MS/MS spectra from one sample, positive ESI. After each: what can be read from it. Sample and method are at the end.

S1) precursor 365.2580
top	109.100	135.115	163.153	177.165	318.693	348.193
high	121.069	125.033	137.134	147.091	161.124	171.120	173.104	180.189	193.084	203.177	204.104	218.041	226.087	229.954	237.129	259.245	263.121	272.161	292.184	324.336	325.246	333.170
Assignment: Best ion formula, uncertain: C24H33N2O+. Observed at 11.8 min.

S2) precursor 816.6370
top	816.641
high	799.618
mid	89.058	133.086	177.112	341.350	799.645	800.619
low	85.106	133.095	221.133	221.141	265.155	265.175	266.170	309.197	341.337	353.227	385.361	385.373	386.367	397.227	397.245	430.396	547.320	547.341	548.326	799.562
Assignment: Fragment formulas: 799.618 C42H87O13+, 177.112 C8H17O4+, 133.086 C6H13O3+. Best ion formula, uncertain: C42H90NO13+. Observed at 13.0 min.
Possible structures for C42H86O13 [M+NH4]+ (probability): CCCCCCCCCCCCCCCCCCOCCOCCOCCOCCOCCOCCOCCOCCOCCOCCOCCOCCO 0.18; none of these 0.82

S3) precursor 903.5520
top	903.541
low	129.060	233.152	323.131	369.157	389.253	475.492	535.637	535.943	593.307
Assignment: Best ion formula, uncertain: C45H84KO15+. Another ion of the same compound would help confirm this. Observed at 13.2 min.

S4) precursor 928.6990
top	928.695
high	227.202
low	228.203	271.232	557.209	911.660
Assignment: Best ion formula, uncertain: C48H98NO15+. A better scan would help confirm this. Observed at 13.4 min.
Possible structures for C48H94O15 [M+NH4]+ (probability): CCCCCCCCCCCC(=O)OCCOCCOCCOCCOCCOCCOCCOCCOCCOCCOCCOCCOC(=O)CCCCCCCCCCC 0.26; none of these 0.74

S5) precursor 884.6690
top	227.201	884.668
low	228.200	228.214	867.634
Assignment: [M+NH4]+ of C46H90O14; probably CCCCCCCCCCCC(=O)OCCOCCOCCOCCOCCOCCOCCOCCOCCOCCOCCOC(=O)CCCCCCCCCCC or a near isomer. Likely class: Glycerolipids. Observed at 13.4 min.
Possible structures for C46H90O14 [M+NH4]+ (probability): CCCCCCCCCCCC(=O)OCCOCCOCCOCCOCCOCCOCCOCCOCCOCCOCCOC(=O)CCCCCCCCCCC 0.79; none of these 0.21

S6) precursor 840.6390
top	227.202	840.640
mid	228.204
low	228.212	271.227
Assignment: [M+NH4]+ of C44H86O13; probably CCCCCCCCCCCC(=O)OCCOCCOCCOCCOCCOCCOCCOCCOCCOCCOC(=O)CCCCCCCCCCC or a near isomer. Observed at 13.4 min.
Possible structures for C44H86O13 [M+NH4]+ (probability): CCCCCCCCCCCC(=O)OCCOCCOCCOCCOCCOCCOCCOCCOCCOCCOC(=O)CCCCCCCCCCC 0.79; none of these 0.21

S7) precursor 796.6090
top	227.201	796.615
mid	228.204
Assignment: Tentatively CCCCCCCCCCCC(=O)OCCOCCOCCOCCOCCOCCOCCOCCOCCOC(=O)CCCCCCCCCCC or a related isomer (C42H82O12, [M+NH4]+). Observed at 13.5 min.
Possible structures for C42H82O12 [M+NH4]+ (probability): CCCCCCCCCCCC(=O)OCCOCCOCCOCCOCCOCCOCCOCCOCCOC(=O)CCCCCCCCCCC 0.57; CCCCCCCCCCCCCC(=O)OCCOCCOCCOCCOCCOCCOCCOCCOCCOC(=O)CCCCCCCCC (in silico) 0.03; none of these 0.40

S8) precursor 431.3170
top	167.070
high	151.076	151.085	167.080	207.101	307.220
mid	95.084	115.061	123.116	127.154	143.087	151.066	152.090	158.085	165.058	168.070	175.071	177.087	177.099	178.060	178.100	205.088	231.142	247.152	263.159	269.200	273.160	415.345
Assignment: Best ion formula, uncertain: C27H43O4+. Observed at 13.7 min.

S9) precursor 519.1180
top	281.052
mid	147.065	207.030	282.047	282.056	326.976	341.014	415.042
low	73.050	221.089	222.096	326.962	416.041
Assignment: Reads as siloxane background ion. Observed at 14.6 min.

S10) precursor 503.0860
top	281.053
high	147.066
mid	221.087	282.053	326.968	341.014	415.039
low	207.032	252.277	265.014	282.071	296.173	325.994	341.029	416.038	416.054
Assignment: Reads as siloxane background ion. Observed at 14.6 min.

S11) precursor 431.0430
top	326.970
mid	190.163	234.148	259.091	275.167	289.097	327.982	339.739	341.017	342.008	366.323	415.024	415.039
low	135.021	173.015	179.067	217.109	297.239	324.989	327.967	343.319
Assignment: Reads as inorganic or metal-containing ion. A better scan would help confirm this. Observed at 14.6 min.

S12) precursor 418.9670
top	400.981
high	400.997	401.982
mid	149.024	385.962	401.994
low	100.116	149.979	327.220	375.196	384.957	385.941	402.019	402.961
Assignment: Reads as inorganic or metal-containing ion. A better scan would help confirm this. Observed at 15.8 min.

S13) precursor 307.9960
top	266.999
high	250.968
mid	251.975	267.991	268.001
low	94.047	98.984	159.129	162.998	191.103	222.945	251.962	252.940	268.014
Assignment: Reads as siloxane background ion. Observed at 15.8 min.

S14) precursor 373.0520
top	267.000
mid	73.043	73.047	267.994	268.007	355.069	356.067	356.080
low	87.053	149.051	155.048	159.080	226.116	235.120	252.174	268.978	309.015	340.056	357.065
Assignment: Reads as siloxane background ion. Observed at 15.8 min.

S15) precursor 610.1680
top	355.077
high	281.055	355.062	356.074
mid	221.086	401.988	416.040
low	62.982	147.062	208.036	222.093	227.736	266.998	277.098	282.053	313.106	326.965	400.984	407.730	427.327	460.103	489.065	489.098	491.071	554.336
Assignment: Reads as siloxane background ion. Observed at 16.0 min.

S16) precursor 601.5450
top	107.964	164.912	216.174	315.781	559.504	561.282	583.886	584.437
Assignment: Reads as inorganic or metal-containing ion. Observed at 16.2 min.

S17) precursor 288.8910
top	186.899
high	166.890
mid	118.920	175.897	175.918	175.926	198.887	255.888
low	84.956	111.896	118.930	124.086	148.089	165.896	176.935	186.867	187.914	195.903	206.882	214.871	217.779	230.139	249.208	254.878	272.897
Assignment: Reads as inorganic or metal-containing ion. Observed at 16.6 min.

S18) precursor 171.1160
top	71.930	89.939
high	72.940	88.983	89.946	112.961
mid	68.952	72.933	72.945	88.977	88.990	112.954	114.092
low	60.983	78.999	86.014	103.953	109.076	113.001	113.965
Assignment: Reads as inorganic or metal-containing ion. A better scan would help confirm this. Observed at 16.7 min.

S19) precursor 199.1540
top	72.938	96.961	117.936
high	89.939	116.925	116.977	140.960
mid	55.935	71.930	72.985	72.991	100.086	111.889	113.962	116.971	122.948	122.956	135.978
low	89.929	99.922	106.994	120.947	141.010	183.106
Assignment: Reads as inorganic or metal-containing ion. Observed at 16.9 min.

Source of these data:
Source given for the study: cover crops
Study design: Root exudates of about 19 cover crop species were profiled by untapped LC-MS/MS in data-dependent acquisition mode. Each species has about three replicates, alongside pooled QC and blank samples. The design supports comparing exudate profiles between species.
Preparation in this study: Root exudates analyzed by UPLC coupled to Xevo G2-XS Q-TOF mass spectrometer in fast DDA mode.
Material: root exudate
Data set: CoverCrop RootExudates LCMS/MS DDA
Accession: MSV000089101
